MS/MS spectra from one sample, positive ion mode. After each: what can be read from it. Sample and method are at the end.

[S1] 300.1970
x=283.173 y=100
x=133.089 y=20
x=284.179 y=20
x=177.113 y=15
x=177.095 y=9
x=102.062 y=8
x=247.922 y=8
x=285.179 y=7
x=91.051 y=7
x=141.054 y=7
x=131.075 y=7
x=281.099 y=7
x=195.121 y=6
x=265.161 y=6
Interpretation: Best ion formula, uncertain: C19H26NO2+. Retention 2.0 min.

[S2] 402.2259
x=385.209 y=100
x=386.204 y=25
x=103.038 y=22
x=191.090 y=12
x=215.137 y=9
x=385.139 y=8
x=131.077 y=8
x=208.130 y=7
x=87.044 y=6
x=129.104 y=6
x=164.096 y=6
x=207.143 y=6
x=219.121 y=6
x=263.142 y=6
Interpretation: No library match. Formula: undetermined. Small ions: 103.038 C4H7O3+, 87.044 C4H7O2+. Retention 2.4 min.

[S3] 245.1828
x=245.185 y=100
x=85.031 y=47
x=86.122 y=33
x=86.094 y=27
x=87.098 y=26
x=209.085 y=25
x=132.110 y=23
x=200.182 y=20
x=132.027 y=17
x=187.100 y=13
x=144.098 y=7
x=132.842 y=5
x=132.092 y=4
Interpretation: Composition C12H25N2O3+; not identified further. A better scan would help confirm this. Much of the strong signal is not assigned to this ion. Retention 2.1 min.

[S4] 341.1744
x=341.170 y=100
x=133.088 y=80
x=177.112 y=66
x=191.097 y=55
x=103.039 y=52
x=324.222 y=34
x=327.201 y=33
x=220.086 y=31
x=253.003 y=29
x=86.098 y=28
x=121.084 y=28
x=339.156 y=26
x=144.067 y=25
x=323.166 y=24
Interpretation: Best ion formula, uncertain: C21H25O4+. Another ion of the same compound would help confirm this. Retention 2.4 min.

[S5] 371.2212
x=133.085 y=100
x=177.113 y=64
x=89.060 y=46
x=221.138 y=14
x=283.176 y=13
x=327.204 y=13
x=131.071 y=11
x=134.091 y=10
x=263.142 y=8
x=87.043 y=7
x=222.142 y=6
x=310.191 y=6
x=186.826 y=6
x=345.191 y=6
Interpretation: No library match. Formula: undetermined. Small ions: 89.060 C4H9O2+, 87.043 C4H7O2+. Commonly read as 89.060 (polyethylene glycol unit), though other structures fit. Retention 2.5 min.

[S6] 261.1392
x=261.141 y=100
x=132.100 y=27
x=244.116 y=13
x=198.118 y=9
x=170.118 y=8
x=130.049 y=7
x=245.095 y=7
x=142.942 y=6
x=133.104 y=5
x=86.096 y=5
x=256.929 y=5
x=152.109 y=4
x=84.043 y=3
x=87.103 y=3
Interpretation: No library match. Formula: undetermined. Small ions: 152.109 C9H14NO+, 86.096 C5H12N+. Commonly read as 86.096 (leucine or isoleucine immonium), though other structures fit. Retention 1.7 min.

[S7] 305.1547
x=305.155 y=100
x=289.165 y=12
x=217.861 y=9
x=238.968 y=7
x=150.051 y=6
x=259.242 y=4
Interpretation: Composition C12H26NaO7+; not identified further. Another ion of the same compound would help confirm this. Retention 1.9 min.

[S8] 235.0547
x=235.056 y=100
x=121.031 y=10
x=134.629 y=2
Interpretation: Best ion formula, uncertain: C10H12NaO5+. Another ion of the same compound would help confirm this. Retention 2.1 min.

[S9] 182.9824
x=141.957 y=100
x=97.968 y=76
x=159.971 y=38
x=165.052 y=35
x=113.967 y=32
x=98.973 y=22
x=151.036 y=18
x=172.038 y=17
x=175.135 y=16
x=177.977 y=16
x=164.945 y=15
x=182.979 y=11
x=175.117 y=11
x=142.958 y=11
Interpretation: Reads as inorganic or metal-containing ion. Estimated probability 0.80. Retention 2.6 min.

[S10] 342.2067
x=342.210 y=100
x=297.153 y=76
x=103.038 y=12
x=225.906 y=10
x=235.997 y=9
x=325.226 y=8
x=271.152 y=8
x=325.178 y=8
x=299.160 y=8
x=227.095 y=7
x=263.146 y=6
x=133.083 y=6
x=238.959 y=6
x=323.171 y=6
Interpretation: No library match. Formula candidates: C18H32NO3S+ (score 0.11, explains 48%). Mass differences fit NH3 to 325.178. Small ions: 103.038 C4H7O3+. Retention 2.2 min.

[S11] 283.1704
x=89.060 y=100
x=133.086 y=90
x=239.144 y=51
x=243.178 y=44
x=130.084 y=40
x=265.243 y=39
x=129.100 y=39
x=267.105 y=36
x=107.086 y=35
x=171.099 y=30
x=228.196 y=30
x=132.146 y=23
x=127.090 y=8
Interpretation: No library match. Formula: undetermined. Small ions: 107.086 C8H11+, 89.060 C4H9O2+. Commonly read as 89.060 (polyethylene glycol unit), though other structures fit. Retention 2.2 min.

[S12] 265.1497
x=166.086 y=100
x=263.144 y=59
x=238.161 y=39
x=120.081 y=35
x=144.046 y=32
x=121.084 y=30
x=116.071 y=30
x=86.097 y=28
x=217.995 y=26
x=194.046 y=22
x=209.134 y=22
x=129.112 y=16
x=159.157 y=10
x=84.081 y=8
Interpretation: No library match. Formula: undetermined. Small ions: 121.084 C5H13O3+, 116.071 C5H10NO2+, 86.097 C5H12N+, 84.081 C5H10N+. Commonly read as 86.097 (leucine or isoleucine immonium), though other structures fit. Retention 2.2 min.

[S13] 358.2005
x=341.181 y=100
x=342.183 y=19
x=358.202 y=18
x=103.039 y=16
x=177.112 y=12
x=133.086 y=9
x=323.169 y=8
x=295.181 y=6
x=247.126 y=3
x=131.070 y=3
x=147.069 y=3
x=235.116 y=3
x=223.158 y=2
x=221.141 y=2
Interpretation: Best ion formula, uncertain: C21H28NO4+. A better scan would help confirm this. Much of the strong signal is not assigned to this ion. Retention 2.4 min.

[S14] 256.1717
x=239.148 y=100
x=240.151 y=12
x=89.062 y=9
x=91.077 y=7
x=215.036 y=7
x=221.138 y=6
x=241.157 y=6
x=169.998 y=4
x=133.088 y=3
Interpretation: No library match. Formula candidates: C14H26NOS+ (score 0.79, explains 57%). Top candidate: [M+H]+ of C14H25NOS. Retention 1.9 min.

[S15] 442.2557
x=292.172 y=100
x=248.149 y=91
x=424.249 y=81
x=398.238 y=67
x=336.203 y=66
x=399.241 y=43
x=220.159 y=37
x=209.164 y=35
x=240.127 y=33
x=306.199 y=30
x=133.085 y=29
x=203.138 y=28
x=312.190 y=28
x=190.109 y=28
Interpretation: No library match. Formula candidates: C19H41NO8P+ (score 0.68, explains 88%); C21H36N3O7+ (score 0.30, explains 92%). Top candidate: [M+H]+ of C19H40NO8P. Assuming C19H41NO8P+: peaks explained: 424.249 C19H39NO7P+, 312.190 C13H31NO5P+, 248.149 C11H22NO5+, 190.109 C8H16NO4+, 133.085 C6H13O3+. Mass differences fit H2O to 424.249. Retention 2.5 min.

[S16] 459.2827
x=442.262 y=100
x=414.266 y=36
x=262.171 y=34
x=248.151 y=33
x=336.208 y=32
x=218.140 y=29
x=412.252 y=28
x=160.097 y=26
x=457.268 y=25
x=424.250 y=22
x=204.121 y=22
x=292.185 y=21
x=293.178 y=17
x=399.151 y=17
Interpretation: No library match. Formula candidates: C26H39N2O5+ (score 0.09, explains 88%). Retention 2.5 min.

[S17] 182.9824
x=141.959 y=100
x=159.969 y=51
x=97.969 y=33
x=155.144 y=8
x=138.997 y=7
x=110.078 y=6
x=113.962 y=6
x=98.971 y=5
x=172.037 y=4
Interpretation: Reads as inorganic or metal-containing ion. Estimated probability 0.80. Retention 2.0 min.

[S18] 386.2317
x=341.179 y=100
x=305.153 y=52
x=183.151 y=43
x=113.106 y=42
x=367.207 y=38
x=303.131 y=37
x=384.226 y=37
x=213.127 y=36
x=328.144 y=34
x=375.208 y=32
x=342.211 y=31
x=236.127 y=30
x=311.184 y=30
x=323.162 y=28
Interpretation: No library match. Formula: undetermined. Mass differences fit C8H13NO5 to 183.151. Small ions: 113.106 C6H13N2+. Retention 2.3 min.

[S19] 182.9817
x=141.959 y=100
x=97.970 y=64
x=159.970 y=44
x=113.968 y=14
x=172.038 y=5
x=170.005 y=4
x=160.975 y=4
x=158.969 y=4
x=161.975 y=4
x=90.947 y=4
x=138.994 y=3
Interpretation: Reads as inorganic or metal-containing ion. Estimated probability 0.80. Retention 1.3 min.

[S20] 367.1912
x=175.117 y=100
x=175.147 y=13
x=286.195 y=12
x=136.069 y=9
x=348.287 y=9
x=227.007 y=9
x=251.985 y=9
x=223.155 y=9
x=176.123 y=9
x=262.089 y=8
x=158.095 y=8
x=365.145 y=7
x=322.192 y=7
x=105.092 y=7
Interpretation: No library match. Formula: undetermined. Small ions: 105.092 C5H13O2+. Retention 2.6 min.

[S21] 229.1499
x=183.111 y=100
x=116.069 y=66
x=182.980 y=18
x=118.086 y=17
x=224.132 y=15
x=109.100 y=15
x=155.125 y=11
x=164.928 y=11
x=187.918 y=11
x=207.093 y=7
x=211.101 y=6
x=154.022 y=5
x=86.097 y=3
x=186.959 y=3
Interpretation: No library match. Formula: undetermined. Small ions: 118.086 C5H12NO2+. Retention 1.5 min.

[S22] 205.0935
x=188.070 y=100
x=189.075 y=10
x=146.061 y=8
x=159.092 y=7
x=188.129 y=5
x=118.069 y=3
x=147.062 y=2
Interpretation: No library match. Formula candidates: C9H12F3N2+ (score 0.27, explains 42%); C9H14N2NaO2+ (score 0.11, explains 59%). Retention 1.1 min.

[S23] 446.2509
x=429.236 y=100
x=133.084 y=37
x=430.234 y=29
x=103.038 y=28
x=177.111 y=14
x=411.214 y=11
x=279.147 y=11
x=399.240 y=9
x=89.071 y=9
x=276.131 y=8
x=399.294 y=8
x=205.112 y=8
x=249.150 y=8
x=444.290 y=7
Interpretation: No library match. Formula: undetermined. Mass differences fit H2O + NH3 to 411.214. Small ions: 103.038 C4H7O3+, 89.071 C3H9N2O+. Retention 2.6 min.

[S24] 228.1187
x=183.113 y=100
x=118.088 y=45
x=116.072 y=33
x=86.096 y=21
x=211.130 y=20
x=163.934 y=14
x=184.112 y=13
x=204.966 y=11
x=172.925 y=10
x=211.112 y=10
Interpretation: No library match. Formula: undetermined. Small ions: 86.096 C5H12N+. Commonly read as 86.096 (leucine or isoleucine immonium), though other structures fit. Retention 1.6 min.

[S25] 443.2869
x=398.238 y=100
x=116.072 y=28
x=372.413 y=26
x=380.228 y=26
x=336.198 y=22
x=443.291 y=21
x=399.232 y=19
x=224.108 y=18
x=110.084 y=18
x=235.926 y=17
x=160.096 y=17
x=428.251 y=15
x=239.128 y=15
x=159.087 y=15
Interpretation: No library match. Formula: undetermined. Small ions: 116.072 C5H10NO2+. Retention 2.3 min.

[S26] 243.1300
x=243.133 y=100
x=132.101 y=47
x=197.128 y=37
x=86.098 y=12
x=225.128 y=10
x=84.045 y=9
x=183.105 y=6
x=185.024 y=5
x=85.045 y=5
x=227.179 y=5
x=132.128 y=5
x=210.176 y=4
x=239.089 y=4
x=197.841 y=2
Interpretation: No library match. Formula: undetermined. Small ions: 86.098 C5H12N+, 84.045 C4H6NO+. Commonly read as 86.098 (leucine or isoleucine immonium), 84.045 (glutamate or glutamine fragment), though other structures fit. Retention 2.4 min.

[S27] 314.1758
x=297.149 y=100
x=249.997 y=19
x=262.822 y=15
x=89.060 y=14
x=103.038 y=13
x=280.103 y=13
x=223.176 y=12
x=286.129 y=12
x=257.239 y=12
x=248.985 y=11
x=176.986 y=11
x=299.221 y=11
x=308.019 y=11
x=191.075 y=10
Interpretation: Best ion formula, uncertain: C19H24NO3+. Much of the strong signal is not assigned to this ion. Retention 2.1 min.

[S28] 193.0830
x=193.086 y=100 = precursor
x=135.045 y=26 = C8H7O2+ (C3H6O lost)
x=151.039 y=25 = C8H7O3+ (C3H6 lost)
x=152.044 y=5
x=95.051 y=4 = C6H7O+ (C5H6O2 lost)
x=150.936 y=3
x=136.048 y=2
x=145.993 y=2
Interpretation: Best ion formula, uncertain: C11H13O3+. Estimated probability 0.82. Retention 2.5 min.

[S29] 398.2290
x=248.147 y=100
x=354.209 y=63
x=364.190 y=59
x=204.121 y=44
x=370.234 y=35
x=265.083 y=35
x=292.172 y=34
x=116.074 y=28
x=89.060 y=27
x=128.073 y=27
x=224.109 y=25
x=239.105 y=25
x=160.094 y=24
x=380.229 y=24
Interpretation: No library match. Formula: undetermined. Mass differences fit CO to 370.234. Small ions: 89.060 C4H9O2+. Commonly read as 89.060 (polyethylene glycol unit), though other structures fit. Retention 2.3 min.

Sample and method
Organism or sample type: Homo sapiens
MS platform: maXis
Preparation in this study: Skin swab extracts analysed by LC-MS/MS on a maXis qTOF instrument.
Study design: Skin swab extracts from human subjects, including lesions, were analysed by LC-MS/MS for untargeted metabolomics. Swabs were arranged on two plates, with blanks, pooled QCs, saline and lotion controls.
Material: skin swab extract
Title: skin swabs
